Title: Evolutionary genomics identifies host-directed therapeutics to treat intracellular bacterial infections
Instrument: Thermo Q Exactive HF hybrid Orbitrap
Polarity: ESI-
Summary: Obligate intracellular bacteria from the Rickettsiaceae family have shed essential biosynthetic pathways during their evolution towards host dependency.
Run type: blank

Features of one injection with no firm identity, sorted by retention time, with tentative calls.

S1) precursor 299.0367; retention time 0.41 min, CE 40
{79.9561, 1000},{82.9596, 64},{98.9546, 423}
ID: Likely inorganic or metal-containing ion. The spectrum may be mixed.

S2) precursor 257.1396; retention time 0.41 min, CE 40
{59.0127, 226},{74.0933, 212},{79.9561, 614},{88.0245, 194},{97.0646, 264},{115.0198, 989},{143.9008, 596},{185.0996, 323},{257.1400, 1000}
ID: Best ion formula, uncertain: C13H21O5-.

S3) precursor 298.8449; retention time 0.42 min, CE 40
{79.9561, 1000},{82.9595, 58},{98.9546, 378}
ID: Likely inorganic or metal-containing ion.
